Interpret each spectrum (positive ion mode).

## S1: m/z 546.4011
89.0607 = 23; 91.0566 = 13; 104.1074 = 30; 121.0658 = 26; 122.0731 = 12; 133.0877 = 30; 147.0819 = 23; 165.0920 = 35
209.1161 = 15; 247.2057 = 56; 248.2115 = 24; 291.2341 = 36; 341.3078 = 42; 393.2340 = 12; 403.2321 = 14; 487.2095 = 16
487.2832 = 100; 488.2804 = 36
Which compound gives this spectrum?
Best ion formula, uncertain: C29H56NO8+. Confidence 0.69. Retention time: 7.1 min.
Fragment ions: m/z 403.2321 C20H35O8+ | m/z 341.3078 C21H41O3+ | m/z 291.2341 C19H31O2+ | m/z 247.2057 C17H27O+ | m/z 209.1161 C12H17O3+ | m/z 165.0920 C10H13O2+ | m/z 147.0819 C10H11O+ | m/z 121.0658 C8H9O+

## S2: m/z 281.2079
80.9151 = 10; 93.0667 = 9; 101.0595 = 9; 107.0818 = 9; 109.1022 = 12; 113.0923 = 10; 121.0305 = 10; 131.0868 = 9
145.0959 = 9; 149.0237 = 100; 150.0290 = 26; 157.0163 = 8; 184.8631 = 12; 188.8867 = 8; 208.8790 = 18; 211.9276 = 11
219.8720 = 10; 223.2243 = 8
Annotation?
Small ions: 109.1022 C8H13+. Retention time: 7.4 min.

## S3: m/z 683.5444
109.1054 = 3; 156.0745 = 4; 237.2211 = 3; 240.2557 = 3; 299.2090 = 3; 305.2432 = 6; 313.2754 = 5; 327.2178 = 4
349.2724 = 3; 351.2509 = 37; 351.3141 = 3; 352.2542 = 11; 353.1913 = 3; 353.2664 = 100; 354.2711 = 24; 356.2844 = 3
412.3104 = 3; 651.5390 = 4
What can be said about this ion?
Composition C38H76NaO8+; not identified further. A better scan would help confirm this. Confidence 0.93. Retention time: 7.8 min.
Fragment ions: m/z 313.2754 C19H37O3+ | m/z 305.2432 C18H34NaO2+

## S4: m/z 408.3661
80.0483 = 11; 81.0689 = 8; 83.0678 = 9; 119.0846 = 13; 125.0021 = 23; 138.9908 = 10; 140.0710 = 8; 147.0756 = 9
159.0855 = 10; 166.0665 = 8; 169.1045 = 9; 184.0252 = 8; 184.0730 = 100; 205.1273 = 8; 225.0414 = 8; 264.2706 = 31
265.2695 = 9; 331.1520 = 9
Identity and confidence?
Small ions: 147.0756 C5H11N2O3+. Retention time: 8.0 min.

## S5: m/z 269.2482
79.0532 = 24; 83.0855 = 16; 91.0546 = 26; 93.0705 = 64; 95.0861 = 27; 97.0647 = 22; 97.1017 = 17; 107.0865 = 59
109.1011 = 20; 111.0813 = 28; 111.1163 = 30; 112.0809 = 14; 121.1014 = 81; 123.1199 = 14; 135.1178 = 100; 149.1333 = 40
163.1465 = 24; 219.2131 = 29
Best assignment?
Probably FA 16:1 methyl ester, C17H32O2, as [M+H]+. Confidence 0.71. Retention time: 8.8 min.
Fragment ions: m/z 219.2131 C16H27+ | m/z 135.1178 C10H15+ | m/z 121.1014 C9H13+ | m/z 111.1163 C8H15+ | m/z 111.0813 C7H11O+ | m/z 109.1011 C8H13+ | m/z 107.0865 C8H11+ | m/z 97.1017 C7H13+ | m/z 97.0647 C6H9O+ | m/z 95.0861 C7H11+ | m/z 93.0705 C7H9+ | m/z 91.0546 C7H7+ | m/z 83.0855 C6H11+ | m/z 79.0532 C6H7+

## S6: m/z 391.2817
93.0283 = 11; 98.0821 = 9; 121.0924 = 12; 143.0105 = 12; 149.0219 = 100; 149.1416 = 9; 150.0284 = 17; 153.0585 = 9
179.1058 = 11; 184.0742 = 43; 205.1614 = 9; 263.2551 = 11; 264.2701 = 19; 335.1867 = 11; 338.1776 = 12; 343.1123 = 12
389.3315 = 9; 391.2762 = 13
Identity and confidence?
Small ions: 149.1416 C5H17N4O+. Retention time: 9.2 min.

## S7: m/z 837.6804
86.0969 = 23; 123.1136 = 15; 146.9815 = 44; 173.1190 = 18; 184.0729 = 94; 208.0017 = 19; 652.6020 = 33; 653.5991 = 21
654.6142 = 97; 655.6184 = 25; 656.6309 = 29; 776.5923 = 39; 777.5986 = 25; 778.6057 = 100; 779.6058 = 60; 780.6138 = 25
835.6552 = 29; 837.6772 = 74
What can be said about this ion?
Best ion formula, uncertain: C47H95N2NaO6P+. Confidence 0.59. Retention time: 9.4 min.
Fragment ions: m/z 837.6772 precursor | m/z 779.6058 C43H85N2NaO6P+ | m/z 778.6057 C44H86NNaO6P+ | m/z 86.0969 C5H12N+

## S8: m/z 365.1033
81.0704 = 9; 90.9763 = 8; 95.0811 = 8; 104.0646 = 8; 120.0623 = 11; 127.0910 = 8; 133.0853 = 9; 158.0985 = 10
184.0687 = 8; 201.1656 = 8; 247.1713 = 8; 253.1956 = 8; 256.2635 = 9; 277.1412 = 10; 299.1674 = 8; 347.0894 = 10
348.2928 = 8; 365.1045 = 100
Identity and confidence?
Best ion formula, uncertain: C12H22NaO11+. A better scan would help confirm this. Retention time: 9.6 min.

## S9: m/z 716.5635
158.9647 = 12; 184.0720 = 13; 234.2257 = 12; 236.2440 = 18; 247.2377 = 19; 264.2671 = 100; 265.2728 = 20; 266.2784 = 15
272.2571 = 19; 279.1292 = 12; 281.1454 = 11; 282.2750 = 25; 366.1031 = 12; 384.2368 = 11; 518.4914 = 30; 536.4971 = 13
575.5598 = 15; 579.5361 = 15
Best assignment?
Tentatively the lipid HexCer 34:1;O3 (C40H77NO9, [M+H]+). Confidence 0.56. Retention time: 9.6 min.
Fragment ions: m/z 579.5361 C37H71O4+ | m/z 518.4914 C34H64NO2+ | m/z 272.2571 C16H34NO2+ | m/z 264.2671 C18H34N+

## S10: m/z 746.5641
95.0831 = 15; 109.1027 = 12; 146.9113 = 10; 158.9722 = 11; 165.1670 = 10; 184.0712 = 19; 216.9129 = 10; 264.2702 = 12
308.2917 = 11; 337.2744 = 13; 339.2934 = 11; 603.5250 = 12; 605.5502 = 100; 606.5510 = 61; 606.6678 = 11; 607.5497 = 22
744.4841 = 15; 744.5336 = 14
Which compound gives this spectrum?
Best ion formula, uncertain: C41H81NO8P+. Class: Glycerophospholipids. Confidence 0.80. Retention time: 9.8 min.
Fragment ions: m/z 607.5497 C35H76O5P+ | m/z 605.5502 C39H73O4+ | m/z 337.2744 C21H37O3+ | m/z 264.2702 C18H34N+ | m/z 109.1027 C8H13+

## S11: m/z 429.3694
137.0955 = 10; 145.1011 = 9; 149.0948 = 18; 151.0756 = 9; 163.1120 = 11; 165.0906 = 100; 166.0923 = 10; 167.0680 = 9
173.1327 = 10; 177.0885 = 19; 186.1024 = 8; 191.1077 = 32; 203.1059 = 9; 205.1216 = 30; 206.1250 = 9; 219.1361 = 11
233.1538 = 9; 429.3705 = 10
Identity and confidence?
Best ion formula, uncertain: C29H49O2+. Class: Prenol lipids. A better scan would help confirm this. Confidence 0.89. Retention time: 10.0 min.
Fragment ions: m/z 429.3705 precursor | m/z 233.1538 C15H21O2+ | m/z 205.1216 C13H17O2+ | m/z 203.1059 C13H15O2+ | m/z 191.1077 C12H15O2+ | m/z 173.1327 C13H17+ | m/z 165.0906 C10H13O2+ | m/z 163.1120 C11H15O+ | m/z 151.0756 C9H11O2+ | m/z 149.0948 C10H13O+ | m/z 145.1011 C11H13+ | m/z 137.0955 C9H13O+
Possible structures for C29H48O2 [M+H]+ (probability): C=C(C)CCCC(C)CCCC(C)CCCC1(C)CCc2c(C)c(O)c(C)c(C)c2O1 0.30 | C=C(C)C(CCC(C)CCCC(C)C)CCC1(C)CCc2c(C)c(O)c(C)c(C)c2O1 0.03 | not listed 0.67

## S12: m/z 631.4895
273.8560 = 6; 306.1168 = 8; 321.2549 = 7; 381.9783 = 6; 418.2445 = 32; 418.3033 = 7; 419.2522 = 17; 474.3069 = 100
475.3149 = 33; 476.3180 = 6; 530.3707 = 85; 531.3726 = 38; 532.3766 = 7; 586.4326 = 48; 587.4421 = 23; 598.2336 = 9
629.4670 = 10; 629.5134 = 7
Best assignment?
Tentative formulas, best first: C34H67N2O8+ (score 0.09, explains 84%). Mass differences fit C2H7N to 586.4326. Retention time: 10.5 min.

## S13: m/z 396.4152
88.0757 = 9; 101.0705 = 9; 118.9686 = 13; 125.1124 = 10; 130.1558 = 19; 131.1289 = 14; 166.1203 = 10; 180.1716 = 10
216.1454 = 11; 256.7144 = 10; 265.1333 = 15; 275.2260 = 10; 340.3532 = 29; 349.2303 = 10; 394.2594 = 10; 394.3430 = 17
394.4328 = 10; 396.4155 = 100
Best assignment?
Mass differences fit C4H8 to 340.3532. Small ions: 131.1289 C5H15N4+, 101.0705 C4H9N2O+, 88.0757 C4H10NO+. Retention time: 10.5 min.

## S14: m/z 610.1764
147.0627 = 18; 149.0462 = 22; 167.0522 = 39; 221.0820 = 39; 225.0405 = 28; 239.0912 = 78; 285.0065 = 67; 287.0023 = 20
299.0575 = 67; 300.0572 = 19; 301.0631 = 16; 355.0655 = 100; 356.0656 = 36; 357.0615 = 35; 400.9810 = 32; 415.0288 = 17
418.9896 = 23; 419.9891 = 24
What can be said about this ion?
Reads as siloxane background ion. Confidence 0.95. Retention time: 10.8 min.

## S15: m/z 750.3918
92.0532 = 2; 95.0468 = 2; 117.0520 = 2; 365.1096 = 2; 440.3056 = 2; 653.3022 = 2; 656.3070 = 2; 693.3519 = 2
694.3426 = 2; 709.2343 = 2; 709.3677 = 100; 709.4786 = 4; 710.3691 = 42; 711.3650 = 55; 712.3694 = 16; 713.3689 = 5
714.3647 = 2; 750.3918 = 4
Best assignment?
Tentative formulas, best first: C35H60NO16+ (score 0.28, explains 79%). Retention time: 11.9 min.

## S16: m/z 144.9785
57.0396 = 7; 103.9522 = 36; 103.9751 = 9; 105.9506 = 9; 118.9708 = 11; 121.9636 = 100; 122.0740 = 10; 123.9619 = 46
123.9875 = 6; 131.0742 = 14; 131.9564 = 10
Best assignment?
Reads as inorganic or metal-containing ion. Confidence 0.80. Retention time: 13.5 min.

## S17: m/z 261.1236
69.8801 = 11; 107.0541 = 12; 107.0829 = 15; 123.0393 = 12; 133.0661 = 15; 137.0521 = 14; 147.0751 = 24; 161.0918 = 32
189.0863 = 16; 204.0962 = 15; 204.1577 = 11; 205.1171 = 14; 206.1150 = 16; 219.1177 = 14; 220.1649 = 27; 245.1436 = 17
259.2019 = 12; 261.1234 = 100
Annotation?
Best ion formula, uncertain: C14H17N2O3+. Much of the strong signal is not assigned to this ion. Retention time: 14.0 min.

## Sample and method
Organism: Homo sapiens
Instrument: maXis
Method: RPLC positive mode, maXis impact HD
Material: breast milk
Study: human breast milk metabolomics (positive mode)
Tags: breast milk, prenatal, drugs
